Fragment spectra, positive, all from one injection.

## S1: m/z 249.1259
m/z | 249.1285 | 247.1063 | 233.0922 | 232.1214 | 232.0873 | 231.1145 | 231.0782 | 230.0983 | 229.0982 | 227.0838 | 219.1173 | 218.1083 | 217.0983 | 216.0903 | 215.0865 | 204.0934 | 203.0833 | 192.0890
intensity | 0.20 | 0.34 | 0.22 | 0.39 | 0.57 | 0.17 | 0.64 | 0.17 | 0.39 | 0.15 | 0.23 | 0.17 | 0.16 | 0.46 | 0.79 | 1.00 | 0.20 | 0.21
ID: Best ion formula, uncertain: C18H17O+. This ion alone may not settle the call. Much of the strong signal is not assigned to this ion. tR 6.2 min.

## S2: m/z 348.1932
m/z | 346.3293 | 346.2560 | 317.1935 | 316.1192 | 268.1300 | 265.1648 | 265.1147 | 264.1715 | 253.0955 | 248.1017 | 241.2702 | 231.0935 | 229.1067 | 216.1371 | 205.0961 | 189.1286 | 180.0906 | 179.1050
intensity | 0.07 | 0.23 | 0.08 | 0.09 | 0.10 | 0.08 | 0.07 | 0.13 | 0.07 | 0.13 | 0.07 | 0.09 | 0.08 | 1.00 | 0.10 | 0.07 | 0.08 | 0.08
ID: Tentative formulas, best first: C16H31NO5P+, score 0.14. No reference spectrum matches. tR 6.2 min.

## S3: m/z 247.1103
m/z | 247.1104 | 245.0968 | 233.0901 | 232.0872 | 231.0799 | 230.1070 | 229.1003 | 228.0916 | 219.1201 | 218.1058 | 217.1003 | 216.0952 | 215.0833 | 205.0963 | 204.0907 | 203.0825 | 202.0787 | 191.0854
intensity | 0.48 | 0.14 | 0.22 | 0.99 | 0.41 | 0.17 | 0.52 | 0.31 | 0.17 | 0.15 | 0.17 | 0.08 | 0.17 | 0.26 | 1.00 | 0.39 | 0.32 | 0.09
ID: Neutral losses: H2O to 229.1003, CH2O to 217.1003, CH4O to 215.0833. Formula: undetermined. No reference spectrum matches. tR 6.2 min.

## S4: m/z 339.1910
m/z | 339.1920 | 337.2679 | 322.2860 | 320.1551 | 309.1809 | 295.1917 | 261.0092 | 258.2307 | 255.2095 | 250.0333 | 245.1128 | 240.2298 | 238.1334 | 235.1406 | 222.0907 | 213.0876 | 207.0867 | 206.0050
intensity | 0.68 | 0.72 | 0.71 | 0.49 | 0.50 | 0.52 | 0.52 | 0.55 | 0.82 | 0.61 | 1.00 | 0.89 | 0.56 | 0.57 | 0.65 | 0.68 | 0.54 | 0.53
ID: Best ion formula, uncertain: C20H28NaO3+. This ion alone may not settle the call. tR 6.2 min.

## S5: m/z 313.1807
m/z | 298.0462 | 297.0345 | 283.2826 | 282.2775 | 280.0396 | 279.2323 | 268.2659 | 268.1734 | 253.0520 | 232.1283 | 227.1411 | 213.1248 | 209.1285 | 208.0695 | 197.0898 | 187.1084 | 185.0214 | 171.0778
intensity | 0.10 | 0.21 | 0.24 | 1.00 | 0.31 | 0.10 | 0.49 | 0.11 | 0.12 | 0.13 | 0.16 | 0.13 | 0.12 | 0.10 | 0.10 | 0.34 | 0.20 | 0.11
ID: Best ion formula, uncertain: C20H25O3+. This scan alone may not settle the call. Much of the strong signal is not assigned to this ion. tR 6.3 min.

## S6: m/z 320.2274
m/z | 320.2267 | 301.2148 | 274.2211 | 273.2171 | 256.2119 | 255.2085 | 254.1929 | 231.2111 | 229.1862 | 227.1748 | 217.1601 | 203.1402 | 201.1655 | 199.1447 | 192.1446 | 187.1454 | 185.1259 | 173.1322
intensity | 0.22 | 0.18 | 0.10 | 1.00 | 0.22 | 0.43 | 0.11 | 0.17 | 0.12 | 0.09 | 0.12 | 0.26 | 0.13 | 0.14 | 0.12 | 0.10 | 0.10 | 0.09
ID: Neutral losses: CH2O2 + H2O to 256.2119. Formula: undetermined. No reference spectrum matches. tR 6.3 min.

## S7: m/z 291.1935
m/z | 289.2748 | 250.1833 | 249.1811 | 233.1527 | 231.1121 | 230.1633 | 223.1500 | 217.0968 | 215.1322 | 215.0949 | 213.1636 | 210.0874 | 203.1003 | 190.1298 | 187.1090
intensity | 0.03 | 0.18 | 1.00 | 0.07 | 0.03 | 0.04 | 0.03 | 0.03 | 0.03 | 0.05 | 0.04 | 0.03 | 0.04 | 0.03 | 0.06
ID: Best ion formula, uncertain: C18H27O3+. This scan alone may not settle the call. Much of the strong signal is not assigned to this ion. tR 6.4 min.

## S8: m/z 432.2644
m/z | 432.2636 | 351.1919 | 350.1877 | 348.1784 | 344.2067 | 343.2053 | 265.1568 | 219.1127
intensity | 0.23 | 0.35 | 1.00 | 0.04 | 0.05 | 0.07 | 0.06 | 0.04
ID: Best ion formula, uncertain: C27H34N3O2+. Confidence 0.81. tR 6.4 min.
Peak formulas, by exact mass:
m/z 219.1127 C12H15N2O2+
m/z 343.2053 C25H27O+ loss of C2H7N3O
m/z 350.1877 C21H24N3O2+ loss of C6H10
m/z 432.2636 C27H34N3O2+ (precursor)

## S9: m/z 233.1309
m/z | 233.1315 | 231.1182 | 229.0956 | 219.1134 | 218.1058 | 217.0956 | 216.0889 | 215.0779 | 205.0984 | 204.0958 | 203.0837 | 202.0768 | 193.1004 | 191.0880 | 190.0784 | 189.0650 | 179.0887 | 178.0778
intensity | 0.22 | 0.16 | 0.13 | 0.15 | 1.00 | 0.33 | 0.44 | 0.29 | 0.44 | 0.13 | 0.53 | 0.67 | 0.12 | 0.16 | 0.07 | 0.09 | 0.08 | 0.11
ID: Best ion formula, uncertain: C18H17+. The call may need more than this one scan. Much of the strong signal is not assigned to this ion. tR 6.4 min.

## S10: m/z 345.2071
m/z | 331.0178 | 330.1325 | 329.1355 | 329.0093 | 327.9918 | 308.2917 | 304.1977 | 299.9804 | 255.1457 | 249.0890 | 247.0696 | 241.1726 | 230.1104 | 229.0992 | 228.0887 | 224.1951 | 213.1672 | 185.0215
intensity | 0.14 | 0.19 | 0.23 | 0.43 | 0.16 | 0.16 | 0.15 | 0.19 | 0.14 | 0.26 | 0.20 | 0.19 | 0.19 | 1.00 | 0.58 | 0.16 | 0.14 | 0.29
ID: Best ion formula, uncertain: C21H29O4+. This scan alone may not settle the call. tR 6.4 min.

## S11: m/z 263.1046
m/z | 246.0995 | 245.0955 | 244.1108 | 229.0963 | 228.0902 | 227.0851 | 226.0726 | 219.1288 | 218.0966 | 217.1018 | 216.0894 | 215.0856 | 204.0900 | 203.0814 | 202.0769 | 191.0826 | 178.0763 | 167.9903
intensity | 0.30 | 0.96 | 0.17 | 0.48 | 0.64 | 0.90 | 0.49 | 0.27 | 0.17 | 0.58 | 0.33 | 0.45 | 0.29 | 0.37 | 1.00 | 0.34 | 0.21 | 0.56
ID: Tentative formulas, best first: C10H19N2O4S+, score 0.18. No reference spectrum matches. tR 6.4 min.

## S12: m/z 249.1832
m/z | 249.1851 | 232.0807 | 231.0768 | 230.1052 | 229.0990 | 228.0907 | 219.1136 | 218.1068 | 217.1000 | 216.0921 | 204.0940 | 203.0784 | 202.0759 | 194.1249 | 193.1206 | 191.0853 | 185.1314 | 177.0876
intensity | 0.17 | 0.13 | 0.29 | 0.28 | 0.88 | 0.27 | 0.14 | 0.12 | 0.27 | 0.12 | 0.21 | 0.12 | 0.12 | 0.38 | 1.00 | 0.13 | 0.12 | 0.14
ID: Best ion formula, uncertain: C16H25O2+. This scan alone may not settle the call. Much of the strong signal is not assigned to this ion. tR 6.6 min.

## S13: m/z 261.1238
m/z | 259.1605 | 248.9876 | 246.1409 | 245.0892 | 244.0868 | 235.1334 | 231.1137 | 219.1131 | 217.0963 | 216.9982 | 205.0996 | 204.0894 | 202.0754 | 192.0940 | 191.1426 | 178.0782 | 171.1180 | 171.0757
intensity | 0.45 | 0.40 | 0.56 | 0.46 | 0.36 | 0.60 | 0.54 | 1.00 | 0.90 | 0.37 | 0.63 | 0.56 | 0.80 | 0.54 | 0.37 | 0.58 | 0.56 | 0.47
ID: Neutral losses: CH2O to 231.1137, C2H2O to 219.1131. Formula: undetermined. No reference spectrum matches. tR 6.7 min.

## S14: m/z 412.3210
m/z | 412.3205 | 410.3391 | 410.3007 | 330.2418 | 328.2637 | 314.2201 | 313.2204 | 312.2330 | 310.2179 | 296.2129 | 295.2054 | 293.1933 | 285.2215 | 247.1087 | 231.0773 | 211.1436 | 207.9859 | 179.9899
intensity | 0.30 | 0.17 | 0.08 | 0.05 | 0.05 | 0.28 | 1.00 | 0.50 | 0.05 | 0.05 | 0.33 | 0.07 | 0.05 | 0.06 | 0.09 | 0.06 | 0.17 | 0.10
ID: Best ion formula, uncertain: C27H42NO2+. Much of the strong signal is not assigned to this ion. tR 6.7 min.

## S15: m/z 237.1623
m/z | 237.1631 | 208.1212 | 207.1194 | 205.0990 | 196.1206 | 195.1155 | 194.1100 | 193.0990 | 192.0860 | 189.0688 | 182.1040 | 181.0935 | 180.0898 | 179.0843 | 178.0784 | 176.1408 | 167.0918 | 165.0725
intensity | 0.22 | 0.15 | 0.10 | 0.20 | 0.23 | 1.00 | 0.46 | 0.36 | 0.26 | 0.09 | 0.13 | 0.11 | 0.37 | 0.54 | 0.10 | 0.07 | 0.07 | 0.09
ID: Best ion formula, uncertain: C18H21+. This scan alone may not settle the call. tR 6.8 min.

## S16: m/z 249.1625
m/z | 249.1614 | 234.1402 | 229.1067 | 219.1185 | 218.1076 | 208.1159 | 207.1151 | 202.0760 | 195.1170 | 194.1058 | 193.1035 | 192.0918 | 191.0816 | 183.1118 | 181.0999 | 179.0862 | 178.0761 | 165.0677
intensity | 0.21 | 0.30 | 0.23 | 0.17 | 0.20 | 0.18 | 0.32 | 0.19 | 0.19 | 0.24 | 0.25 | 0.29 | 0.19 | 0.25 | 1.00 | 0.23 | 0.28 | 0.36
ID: Neutral losses: C3H6 to 207.1151, C5H8 to 181.0999. Formula: undetermined. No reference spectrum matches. tR 6.9 min.

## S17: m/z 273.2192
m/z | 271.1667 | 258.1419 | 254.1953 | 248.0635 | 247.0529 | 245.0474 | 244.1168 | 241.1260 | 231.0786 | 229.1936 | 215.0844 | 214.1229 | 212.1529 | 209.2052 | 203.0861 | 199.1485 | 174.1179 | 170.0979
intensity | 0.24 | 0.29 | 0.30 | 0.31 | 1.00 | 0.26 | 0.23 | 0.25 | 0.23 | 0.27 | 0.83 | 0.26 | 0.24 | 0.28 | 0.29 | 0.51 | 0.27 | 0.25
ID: Formula: undetermined. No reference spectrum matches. tR 7.1 min.

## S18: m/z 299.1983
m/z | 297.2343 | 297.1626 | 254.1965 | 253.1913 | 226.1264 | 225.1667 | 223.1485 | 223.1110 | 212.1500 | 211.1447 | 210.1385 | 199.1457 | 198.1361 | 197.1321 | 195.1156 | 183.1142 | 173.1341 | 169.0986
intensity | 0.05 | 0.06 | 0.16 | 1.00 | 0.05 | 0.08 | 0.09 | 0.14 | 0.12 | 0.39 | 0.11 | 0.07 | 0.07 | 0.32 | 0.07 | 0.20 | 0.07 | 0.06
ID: Tentative formulas, best first: C18H28NaO2+, score 0.12. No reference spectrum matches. tR 7.2 min.

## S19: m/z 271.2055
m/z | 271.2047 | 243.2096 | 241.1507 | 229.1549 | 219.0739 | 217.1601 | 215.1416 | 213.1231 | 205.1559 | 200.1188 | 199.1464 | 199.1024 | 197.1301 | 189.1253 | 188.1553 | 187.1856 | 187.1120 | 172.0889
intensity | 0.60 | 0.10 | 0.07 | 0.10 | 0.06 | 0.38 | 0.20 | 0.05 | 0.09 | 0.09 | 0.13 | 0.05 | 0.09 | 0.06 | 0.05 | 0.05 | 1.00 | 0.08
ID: Best ion formula, uncertain: C19H27O+. Confidence 0.57. tR 7.4 min.
Peak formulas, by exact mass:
m/z 187.1120 C13H15O+ loss of C6H12
m/z 243.2096 C18H27+ loss of CO
m/z 271.2047 C19H27O+ (precursor)

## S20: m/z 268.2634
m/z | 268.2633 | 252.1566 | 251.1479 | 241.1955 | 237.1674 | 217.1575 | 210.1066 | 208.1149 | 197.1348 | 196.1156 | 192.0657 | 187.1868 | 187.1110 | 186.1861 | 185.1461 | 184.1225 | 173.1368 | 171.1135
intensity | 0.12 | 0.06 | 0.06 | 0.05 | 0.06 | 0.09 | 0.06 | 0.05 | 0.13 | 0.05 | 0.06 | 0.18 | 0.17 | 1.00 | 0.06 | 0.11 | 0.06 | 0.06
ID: Best ion formula, uncertain: C17H34NO+. This scan alone may not settle the call. tR 7.4 min.

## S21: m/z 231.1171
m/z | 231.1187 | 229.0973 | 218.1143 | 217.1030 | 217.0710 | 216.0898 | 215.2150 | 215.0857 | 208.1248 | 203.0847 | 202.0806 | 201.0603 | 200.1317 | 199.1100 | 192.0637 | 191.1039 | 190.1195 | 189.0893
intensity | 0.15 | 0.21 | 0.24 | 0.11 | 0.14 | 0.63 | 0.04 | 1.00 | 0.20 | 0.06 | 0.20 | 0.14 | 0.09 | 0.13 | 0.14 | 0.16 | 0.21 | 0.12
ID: The ion is C18H15+. This scan alone may not settle the call. Much of the strong signal is not assigned to this ion. tR 7.5 min.

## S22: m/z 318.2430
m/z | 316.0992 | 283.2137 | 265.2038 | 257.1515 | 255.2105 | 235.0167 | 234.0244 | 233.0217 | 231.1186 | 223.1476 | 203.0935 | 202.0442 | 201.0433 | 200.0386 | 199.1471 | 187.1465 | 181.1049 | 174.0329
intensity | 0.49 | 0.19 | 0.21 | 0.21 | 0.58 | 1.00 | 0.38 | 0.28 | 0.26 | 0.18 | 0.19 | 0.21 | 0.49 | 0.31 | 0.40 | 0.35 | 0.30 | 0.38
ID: Best ion formula, uncertain: C20H32NO2+. Much of the strong signal is not assigned to this ion. tR 7.5 min.

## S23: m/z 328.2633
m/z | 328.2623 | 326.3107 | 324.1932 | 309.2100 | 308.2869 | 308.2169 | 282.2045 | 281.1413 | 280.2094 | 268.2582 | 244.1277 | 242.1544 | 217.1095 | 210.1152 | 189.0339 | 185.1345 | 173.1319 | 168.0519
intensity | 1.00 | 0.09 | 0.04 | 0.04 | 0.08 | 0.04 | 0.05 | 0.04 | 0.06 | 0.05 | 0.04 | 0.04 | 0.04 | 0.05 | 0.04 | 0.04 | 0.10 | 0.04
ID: Best ion formula, uncertain: C22H34NO+. tR 7.5 min.

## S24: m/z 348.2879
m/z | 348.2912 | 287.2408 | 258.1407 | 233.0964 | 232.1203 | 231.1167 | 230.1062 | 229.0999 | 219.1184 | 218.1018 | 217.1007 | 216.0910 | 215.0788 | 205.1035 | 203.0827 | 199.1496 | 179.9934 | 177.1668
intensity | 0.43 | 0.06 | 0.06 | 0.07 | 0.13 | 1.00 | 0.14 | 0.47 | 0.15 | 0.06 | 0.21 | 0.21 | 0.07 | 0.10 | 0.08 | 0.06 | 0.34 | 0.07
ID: Best ion formula, uncertain: C22H38NO2+. This scan alone may not settle the call. Much of the strong signal is not assigned to this ion. tR 7.6 min.

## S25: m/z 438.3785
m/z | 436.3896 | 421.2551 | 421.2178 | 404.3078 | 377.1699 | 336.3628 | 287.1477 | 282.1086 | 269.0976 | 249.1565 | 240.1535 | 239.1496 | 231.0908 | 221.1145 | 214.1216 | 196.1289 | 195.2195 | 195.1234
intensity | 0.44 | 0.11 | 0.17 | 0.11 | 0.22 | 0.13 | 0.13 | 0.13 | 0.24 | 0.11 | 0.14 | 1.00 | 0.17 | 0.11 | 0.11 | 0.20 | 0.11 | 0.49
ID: Best ion formula, uncertain: C23H52NO6+. Much of the strong signal is not assigned to this ion. tR 7.7 min.

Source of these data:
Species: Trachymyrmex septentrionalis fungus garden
Acquired on: maXis
This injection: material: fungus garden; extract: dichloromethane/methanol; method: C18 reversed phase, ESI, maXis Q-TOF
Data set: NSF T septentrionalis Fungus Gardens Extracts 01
